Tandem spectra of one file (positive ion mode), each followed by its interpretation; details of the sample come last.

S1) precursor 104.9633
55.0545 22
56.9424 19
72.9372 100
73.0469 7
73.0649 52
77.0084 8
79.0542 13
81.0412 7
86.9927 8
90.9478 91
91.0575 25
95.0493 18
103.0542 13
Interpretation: Probably not a sample metabolite as such: iron adduct ion, FeCH5O2+. (p = 0.97). RT 4.6 min. Energy setting: 60.

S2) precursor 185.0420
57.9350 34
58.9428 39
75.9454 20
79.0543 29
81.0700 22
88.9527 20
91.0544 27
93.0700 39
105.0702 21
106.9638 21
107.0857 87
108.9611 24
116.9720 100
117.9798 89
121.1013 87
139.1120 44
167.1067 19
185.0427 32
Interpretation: Ion formula probably C6H10NaO5+. Some main peaks are unassigned, so the spectrum may be mixed. The spectrum may be mixed. RT 4.6 min. Energy setting: 60.

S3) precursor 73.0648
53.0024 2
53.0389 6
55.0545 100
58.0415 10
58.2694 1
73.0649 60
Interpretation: Ion C4H9O+, likely [M+H]+ of C4H8O; structure open. (p = 0.95). RT 4.6 min. Energy setting: 60.
Possible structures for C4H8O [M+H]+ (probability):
  Butanone, CCC(C)=O 0.29
  2-methylpropanal, CC(C)C=O 0.11
  none of these 0.60
Fragment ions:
  73.0649: precursor
  55.0545: C4H7+ (loss of H2O)

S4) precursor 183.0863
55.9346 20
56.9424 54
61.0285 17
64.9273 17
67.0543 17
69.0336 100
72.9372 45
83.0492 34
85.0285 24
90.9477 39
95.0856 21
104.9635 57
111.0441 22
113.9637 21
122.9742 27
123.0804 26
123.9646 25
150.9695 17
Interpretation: The ion is C6H15O6+. A better scan would help confirm this. Some main peaks are unassigned, so the spectrum may be mixed. The spectrum may be mixed. RT 4.6 min. Energy setting: 60.

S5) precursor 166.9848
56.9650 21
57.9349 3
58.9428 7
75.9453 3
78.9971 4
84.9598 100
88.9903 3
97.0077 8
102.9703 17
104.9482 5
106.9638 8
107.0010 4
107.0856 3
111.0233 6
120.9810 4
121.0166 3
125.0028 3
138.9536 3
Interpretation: Reads as inorganic or metal-containing ion. (p = 0.80) The spectrum may be mixed. RT 4.8 min. Energy setting: 60.

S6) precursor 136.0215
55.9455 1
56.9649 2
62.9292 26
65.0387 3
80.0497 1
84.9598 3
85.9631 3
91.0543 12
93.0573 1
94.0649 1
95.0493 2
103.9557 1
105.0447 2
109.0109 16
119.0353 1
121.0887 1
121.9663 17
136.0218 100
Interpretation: Ion formula probably C7H6NS+. The spectrum may be mixed. RT 4.8 min. Energy setting: 60.

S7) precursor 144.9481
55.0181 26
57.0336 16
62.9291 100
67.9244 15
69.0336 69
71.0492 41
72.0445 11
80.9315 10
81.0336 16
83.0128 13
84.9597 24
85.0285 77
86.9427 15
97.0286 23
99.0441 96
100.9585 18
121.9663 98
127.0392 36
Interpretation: Reads as inorganic or metal-containing ion. A better scan would help confirm this. (p = 0.78) The spectrum may be mixed. RT 4.8 min. Energy setting: 60.

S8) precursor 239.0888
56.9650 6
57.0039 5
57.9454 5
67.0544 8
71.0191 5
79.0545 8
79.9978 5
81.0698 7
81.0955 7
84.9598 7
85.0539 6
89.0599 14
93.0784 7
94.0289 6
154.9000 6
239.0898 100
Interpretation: The ion is C10H16NaO5+. Another ion of the same compound would help confirm this. RT 4.8 min. Energy setting: 60.

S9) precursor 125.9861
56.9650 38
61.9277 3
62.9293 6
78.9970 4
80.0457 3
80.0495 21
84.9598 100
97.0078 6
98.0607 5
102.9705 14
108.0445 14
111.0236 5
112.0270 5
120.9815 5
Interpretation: Probably not a sample metabolite as such: calcium adduct ion, CaC3H4NO2+. (p = 0.65). RT 4.9 min. Energy setting: 60.

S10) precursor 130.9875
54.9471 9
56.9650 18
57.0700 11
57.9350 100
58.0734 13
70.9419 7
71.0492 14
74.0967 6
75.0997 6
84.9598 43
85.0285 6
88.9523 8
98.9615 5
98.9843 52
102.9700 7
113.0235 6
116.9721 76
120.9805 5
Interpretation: No formula scored well. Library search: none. The spectrum may be mixed. RT 4.9 min. Energy setting: 60.

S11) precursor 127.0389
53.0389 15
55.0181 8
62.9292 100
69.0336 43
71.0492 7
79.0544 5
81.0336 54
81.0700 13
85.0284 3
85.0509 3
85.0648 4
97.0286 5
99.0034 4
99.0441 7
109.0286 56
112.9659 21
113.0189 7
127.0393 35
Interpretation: The ion is C6H7O3+. (p = 1.00). RT 4.9 min. Energy setting: 60.
Fragment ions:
  127.0393: precursor
  109.0286: C6H5O2+ (loss of H2O)
  99.0441: C5H7O2+ (loss of CO)
  97.0286: C5H5O2+ (loss of CH2O)
  81.0336: C5H5O+ (loss of CH2O2)
  71.0492: C4H7O+ (loss of C2O2)
  69.0336: C4H5O+ (loss of C2H2O2)
  55.0181: C3H3O+ (loss of C3H4O2)
  53.0389: C4H5+ (loss of C2H2O3)

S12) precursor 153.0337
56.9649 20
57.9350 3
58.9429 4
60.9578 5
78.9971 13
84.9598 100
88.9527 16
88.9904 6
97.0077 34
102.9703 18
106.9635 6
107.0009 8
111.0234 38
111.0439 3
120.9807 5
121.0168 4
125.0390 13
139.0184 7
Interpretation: Mass differences fit C2H2O to 111.0234. No formula scored well. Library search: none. The spectrum may be mixed. RT 4.9 min. Energy setting: 60.

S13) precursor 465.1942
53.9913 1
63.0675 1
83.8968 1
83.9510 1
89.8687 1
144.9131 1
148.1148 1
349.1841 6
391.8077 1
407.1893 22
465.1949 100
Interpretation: Candidate ion formulas, none certain: C24H33O7S+, score 0.16. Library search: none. RT 4.9 min. Energy setting: 60.

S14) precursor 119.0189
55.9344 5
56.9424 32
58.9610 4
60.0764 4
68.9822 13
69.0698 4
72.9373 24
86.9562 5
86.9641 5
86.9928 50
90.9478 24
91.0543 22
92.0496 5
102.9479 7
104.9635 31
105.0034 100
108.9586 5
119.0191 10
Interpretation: Reads as inorganic or metal-containing ion. (p = 0.80) The spectrum may be mixed. RT 5.0 min. Energy setting: 60.

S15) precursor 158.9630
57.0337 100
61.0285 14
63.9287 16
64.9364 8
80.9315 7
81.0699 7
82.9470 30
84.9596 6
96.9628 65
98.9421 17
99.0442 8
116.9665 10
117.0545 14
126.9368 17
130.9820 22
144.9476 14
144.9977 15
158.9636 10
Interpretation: Reads as inorganic or metal-containing ion. (p = 0.80) The spectrum may be mixed. RT 5.1 min. Energy setting: 60.

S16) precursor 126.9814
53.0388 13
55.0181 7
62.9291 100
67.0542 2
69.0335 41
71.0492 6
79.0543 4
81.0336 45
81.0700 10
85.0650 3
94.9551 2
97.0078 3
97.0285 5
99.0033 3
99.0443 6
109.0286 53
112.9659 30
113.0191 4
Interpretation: Probably not a sample metabolite as such: copper adduct ion, CuC2H8O2+. A better scan would help confirm this. (p = 0.85) The spectrum may be mixed. RT 5.1 min. Energy setting: 60.

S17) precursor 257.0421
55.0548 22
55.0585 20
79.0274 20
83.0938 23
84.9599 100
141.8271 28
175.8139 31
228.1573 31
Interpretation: The ion is C9H14KO6+. Another ion of the same compound would help confirm this. Some main peaks are unassigned, so the spectrum may be mixed. RT 5.1 min. Energy setting: 60.

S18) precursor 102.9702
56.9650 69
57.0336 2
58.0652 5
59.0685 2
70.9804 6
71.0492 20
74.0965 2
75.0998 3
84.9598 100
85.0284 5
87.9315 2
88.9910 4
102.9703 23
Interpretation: Probably not a sample metabolite as such: calcium adduct ion, CaCH3O3+. (p = 0.91) The spectrum may be mixed. RT 5.2 min. Energy setting: 60.

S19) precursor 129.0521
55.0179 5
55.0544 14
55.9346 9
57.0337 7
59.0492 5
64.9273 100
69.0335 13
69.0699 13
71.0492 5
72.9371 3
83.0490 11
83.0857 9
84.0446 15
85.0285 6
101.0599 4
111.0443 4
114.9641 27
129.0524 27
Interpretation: Ion C4H10NaO3+, likely [M+Na]+ of C4H10O3; structure open. Some main peaks are unassigned, so the spectrum may be mixed. RT 5.2 min. Energy setting: 60.

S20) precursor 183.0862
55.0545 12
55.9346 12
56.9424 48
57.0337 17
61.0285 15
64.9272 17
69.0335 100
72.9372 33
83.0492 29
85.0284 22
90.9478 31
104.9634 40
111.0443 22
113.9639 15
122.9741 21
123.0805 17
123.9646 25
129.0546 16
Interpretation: Tentatively Mannitol, OCC(O)C(O)C(O)C(O)CO or a related isomer (C6H14O6, [M+H]+). The spectrum may be mixed. RT 5.3 min. Energy setting: 60.

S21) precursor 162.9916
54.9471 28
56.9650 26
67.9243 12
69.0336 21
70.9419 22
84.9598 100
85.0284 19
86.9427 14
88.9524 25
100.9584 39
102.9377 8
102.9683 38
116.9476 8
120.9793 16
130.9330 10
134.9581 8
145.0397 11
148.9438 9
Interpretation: Reads as inorganic or metal-containing ion. (p = 0.80) The spectrum may be mixed. RT 5.3 min. Energy setting: 60.

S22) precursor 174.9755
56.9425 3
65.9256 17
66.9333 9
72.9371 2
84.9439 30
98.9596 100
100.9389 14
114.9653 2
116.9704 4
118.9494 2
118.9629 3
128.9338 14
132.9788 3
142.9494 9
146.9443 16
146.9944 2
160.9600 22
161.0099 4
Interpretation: Reads as inorganic or metal-containing ion. (p = 0.80). RT 5.3 min. Energy setting: 60.

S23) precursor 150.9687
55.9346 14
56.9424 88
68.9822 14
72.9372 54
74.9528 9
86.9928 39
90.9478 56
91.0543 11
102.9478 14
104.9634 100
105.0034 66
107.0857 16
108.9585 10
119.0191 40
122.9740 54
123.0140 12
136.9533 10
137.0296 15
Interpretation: Mass differences fit CO to 122.9740, CH2O2 to 104.9634, C2H4O2 to 90.9478. No formula scored well. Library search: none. The spectrum may be mixed. RT 5.4 min. Energy setting: 60.

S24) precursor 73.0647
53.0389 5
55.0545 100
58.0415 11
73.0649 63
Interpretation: Ion C4H9O+, likely [M+H]+ of C4H8O; structure open. (p = 0.95). RT 5.4 min. Energy setting: 60.
Possible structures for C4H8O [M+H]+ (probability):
  Butanone, CCC(C)=O 0.29
  2-methylpropanal, CC(C)C=O 0.11
  none of these 0.60
Fragment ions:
  73.0649: precursor
  55.0545: C4H7+ (loss of H2O)

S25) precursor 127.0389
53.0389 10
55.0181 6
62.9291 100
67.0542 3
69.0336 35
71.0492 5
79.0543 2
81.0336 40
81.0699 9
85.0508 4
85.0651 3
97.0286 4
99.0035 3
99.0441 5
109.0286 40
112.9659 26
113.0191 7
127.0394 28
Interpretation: The ion is C6H7O3+. RT 5.5 min. Energy setting: 60.

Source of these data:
Acquired on: Thermo Q Exactive Orbitrap
Method: positive mode, data-dependent top5 MS2
Run type: standard
Material: cytokinin standard mix
Sample: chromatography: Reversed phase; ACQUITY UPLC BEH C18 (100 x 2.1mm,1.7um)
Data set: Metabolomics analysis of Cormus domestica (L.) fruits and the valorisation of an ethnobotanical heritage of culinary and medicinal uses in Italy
